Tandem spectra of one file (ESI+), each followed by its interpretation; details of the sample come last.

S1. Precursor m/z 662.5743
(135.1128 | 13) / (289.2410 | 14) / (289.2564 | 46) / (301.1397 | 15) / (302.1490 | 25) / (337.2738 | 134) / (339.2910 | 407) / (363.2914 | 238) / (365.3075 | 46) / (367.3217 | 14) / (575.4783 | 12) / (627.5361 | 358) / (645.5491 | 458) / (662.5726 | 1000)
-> Precursor loses H2O + NH3 to 627.5361. Composition C41H76NO5+; not identified further. Class: Glycerolipids. RT = 7.9 min

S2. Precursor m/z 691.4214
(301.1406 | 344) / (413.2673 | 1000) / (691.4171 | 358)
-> Tentative composition C40H60NaO8+. This scan alone may not settle the call. RT = 7.6 min

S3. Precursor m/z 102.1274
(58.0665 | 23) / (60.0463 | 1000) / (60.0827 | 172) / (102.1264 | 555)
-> Tentative composition C6H16N+. Some main peaks are unassigned, so the spectrum may be mixed. RT = 8.0 min

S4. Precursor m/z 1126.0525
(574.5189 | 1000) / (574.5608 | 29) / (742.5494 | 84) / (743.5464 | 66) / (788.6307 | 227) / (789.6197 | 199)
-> Tentative composition C70H138N2NaO6+. This ion alone may not settle the call. Some main peaks are unassigned, so the spectrum may be mixed. RT = 7.3 min

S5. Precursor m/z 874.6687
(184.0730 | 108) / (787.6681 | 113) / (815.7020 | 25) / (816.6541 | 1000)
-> Fragment formulas: 787.6681 C50H92O4P+, 184.0730 C5H15NO4P+. Tentative composition C52H93NO7P+. Some main peaks are unassigned, so the spectrum may be mixed. RT = 7.7 min

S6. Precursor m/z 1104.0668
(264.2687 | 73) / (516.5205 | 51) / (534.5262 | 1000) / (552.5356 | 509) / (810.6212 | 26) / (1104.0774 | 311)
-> Tentative composition C70H139N2O6+. Some main peaks are unassigned, so the spectrum may be mixed. RT = 7.3 min

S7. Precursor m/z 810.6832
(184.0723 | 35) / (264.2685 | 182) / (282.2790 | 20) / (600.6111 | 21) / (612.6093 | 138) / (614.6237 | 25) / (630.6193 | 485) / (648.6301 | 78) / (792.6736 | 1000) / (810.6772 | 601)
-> Precursor loses C6H12O6 to 630.6193. Tentatively the lipid HexCer 42:2;O2 (C48H91NO8, [M+H]+). RT = 8.0 min

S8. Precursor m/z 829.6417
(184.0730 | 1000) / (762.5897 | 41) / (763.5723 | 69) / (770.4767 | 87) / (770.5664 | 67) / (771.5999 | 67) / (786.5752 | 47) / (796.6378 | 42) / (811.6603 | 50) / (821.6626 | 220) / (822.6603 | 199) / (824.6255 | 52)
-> Tentative composition C44H91N2NaO8P+. This ion alone may not settle the call. RT = 7.5 min

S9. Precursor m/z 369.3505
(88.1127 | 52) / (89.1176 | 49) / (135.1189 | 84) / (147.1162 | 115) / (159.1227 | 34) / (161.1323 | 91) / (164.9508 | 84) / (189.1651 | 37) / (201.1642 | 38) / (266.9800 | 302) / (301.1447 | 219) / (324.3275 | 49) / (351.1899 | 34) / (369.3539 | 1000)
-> Tentative composition C27H45+. May be an in-source fragment. RT = 7.9 min

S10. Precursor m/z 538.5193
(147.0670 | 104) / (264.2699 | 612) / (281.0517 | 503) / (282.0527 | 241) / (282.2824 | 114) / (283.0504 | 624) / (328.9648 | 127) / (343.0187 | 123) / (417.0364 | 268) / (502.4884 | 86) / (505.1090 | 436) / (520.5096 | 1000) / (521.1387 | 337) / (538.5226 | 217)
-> Tentative composition C34H68NO3+. This scan alone may not settle the call. RT = 6.9 min

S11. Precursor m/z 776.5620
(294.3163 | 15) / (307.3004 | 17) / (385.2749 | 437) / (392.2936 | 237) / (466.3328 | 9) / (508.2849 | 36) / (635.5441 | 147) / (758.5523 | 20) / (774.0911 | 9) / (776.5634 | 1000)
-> Fragments: 758.5523 C45H77NO6P+, 508.2849 C27H43NO6P+. Tentatively the lipid PE O-40:7 (C45H78NO7P, [M+H]+). RT = 7.2 min

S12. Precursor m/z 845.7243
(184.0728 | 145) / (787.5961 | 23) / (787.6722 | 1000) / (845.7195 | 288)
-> Probably HexCer 42:1;O3, C48H93NO9, as [M+NH4]+. This scan alone may not settle the call. RT = 7.8 min

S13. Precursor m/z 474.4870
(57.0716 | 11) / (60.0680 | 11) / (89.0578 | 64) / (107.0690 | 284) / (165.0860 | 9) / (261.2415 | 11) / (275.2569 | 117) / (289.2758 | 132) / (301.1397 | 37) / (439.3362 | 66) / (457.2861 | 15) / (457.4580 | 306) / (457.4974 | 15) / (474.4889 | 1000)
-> Precursor loses NH3 to 457.4580. Tentative composition C29H64NO3+. This scan alone may not settle the call. RT = 7.8 min.
Ranked candidates for C29H60O3 [M+NH4]+: 1-[2-(2-dodecoxyethoxy)ethoxy]tridecane, CCCCCCCCCCCCCOCCOCCOCCCCCCCCCCCC 0.28 | none of these 0.72

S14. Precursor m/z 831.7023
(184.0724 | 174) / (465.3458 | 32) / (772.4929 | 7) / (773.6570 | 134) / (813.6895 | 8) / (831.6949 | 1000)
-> Tentatively the lipid SM 42:1;O3 (C47H95N2O7P, [M+H]+). This scan alone may not settle the call. RT = 7.5 min

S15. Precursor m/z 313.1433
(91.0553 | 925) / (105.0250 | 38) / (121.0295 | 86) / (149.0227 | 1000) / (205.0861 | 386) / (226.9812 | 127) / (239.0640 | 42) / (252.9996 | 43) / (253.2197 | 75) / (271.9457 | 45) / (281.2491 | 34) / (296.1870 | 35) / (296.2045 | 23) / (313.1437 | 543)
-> [M+H]+ of C19H20O4; probably Benzyl butyl phthalate, CCCCOC(=O)c1ccccc1C(=O)OCc1ccccc1 or a near isomer. Class: Benzene and substituted derivatives. This scan alone may not settle the call. RT = 7.9 min.
Ranked candidates for C19H20O4 [M+H]+: Benzyl butyl phthalate, CCCCOC(=O)c1ccccc1C(=O)OCc1ccccc1 0.80 | none of these 0.20

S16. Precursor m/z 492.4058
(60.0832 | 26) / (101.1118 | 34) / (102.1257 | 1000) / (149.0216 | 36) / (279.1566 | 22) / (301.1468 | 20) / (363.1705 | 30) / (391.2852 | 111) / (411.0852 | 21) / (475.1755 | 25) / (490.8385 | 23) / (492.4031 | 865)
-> Tentative composition C30H54NO4+. This scan alone may not settle the call. Some main peaks are unassigned, so the spectrum may be mixed. RT = 7.8 min

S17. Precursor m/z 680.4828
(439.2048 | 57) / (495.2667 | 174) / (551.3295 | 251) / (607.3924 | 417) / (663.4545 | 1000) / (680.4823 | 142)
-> Precursor loses NH3 to 663.4545. Fragments: 663.4545 C42H64O4P+, 607.3924 C38H56O4P+, 551.3295 C34H48O4P+, 495.2667 C30H40O4P+. Tentatively Tris(2,4-di-tert-butylphenyl)phosphate, CC(C)(C)c1ccc(OP(=O)(Oc2ccc(C(C)(C)C)cc2C(C)(C)C)Oc2ccc(C(C)(C)C)cc2C(C)(C)C)c(C(C)(C)C)c1 (C42H63O4P, [M+NH4]+). Class: Organic phosphoric acids and derivatives. RT = 7.6 min.
Ranked candidates for C42H63O4P [M+NH4]+: Tris(2,4-di-tert-butylphenyl)phosphate, CC(C)(C)c1ccc(OP(=O)(Oc2ccc(C(C)(C)C)cc2C(C)(C)C)Oc2ccc(C(C)(C)C)cc2C(C)(C)C)c(C(C)(C)C)c1 0.61 | tris(3,5-ditert-butylphenyl) phosphate, CC(C)(C)c1cc(OP(=O)(Oc2cc(C(C)(C)C)cc(C(C)(C)C)c2)Oc2cc(C(C)(C)C)cc(C(C)(C)C)c2)cc(C(C)(C)C)c1 0.04 | none of these 0.35

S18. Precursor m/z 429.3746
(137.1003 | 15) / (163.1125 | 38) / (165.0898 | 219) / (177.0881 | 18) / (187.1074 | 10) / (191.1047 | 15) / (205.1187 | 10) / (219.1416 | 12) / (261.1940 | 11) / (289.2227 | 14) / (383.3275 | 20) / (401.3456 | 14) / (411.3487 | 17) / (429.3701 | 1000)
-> Composition C29H49O2+; not identified further. This scan alone may not settle the call. RT = 7.5 min

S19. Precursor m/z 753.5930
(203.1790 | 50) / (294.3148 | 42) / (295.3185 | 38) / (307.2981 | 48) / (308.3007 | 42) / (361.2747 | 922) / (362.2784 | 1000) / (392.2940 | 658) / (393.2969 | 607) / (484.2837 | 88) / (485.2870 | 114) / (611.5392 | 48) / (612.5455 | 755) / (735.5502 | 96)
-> Ranked ion formulas (unconfirmed): C43H82N2O6P+ (92% of fragment height). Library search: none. RT = 7.3 min

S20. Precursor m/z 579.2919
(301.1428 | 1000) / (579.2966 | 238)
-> Tentative composition C32H44NaO8+. This scan alone may not settle the call. RT = 7.0 min

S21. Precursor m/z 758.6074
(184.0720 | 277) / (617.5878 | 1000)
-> Precursor loses C2H8NO4P to 617.5878. Fragments: 617.5878 C41H77O3+, 184.0720 C5H15NO4P+. Tentative composition C43H85NO7P+. Class: Glycerophospholipids. RT = 8.0 min

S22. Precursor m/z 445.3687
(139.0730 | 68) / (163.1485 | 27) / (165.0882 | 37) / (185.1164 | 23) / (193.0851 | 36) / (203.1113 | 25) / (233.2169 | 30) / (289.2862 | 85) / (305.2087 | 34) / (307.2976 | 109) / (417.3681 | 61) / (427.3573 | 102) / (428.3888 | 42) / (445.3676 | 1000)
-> Precursor loses H2O to 427.3573. Composition C29H49O3+; not identified further. This scan alone may not settle the call. RT = 7.8 min

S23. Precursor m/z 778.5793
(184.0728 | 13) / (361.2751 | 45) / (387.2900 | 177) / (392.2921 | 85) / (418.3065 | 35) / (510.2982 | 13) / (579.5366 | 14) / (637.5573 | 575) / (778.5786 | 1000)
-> Precursor loses C2H8NO4P to 637.5573. Assigned ions: 637.5573 C43H73O3+, 387.2900 C25H39O3+. Tentatively the lipid PE O-40:6 (C45H80NO7P, [M+H]+). RT = 7.3 min

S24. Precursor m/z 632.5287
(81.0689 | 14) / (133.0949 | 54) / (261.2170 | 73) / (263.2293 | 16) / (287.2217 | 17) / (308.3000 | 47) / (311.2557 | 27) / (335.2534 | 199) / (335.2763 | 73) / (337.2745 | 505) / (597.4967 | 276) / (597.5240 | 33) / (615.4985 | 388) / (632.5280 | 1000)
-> Precursor loses NH3 to 615.4985. Likely formula C39H66O5 ([M+NH4]+, ion C39H70NO5+). Class: Glycerolipids. This scan alone may not settle the call. RT = 7.0 min

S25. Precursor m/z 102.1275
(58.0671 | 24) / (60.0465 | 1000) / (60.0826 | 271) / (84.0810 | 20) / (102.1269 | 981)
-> Tentative composition C6H16N+. Some main peaks are unassigned, so the spectrum may be mixed. RT = 7.5 min

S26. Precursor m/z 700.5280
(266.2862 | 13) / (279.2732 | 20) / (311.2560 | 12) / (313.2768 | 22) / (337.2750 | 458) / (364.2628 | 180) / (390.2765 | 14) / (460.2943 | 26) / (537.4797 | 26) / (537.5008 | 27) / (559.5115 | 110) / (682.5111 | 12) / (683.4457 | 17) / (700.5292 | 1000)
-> Main product ions: 559.5115 C37H67O3+, 537.5008 C38H65O+. Tentatively the lipid PE O-34:3 (C39H74NO7P, [M+H]+). RT = 6.8 min

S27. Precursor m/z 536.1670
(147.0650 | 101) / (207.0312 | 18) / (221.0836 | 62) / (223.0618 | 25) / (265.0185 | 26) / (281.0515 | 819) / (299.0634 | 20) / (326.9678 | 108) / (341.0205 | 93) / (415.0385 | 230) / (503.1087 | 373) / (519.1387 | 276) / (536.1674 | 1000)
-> Reads as siloxane background ion. RT = 6.9 min

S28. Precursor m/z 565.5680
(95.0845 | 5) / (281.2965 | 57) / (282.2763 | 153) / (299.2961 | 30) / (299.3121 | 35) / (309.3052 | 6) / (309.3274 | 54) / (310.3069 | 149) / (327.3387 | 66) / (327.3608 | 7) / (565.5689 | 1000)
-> [M+H]+ of C36H72N2O2; probably N-[2-(hexadecanoylamino)ethyl]octadecanamide, CCCCCCCCCCCCCCCCCC(=O)NCCNC(=O)CCCCCCCCCCCCCCC or a near isomer. RT = 7.8 min.
Ranked candidates for C36H72N2O2 [M+H]+: N-[2-(hexadecanoylamino)ethyl]octadecanamide, CCCCCCCCCCCCCCCCCC(=O)NCCNC(=O)CCCCCCCCCCCCCCC 0.72 | none of these 0.28

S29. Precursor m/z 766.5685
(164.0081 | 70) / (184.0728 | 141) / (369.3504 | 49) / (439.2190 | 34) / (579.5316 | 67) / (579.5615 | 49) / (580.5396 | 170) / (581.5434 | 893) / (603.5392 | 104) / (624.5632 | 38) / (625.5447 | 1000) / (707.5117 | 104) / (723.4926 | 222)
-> Precursor loses C2H8NO4P to 625.5447. Tentative composition C44H79NO7P+. The selected precursor is its M+2 isotope peak. RT = 7.0 min

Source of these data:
Run type: pooled QC
Study: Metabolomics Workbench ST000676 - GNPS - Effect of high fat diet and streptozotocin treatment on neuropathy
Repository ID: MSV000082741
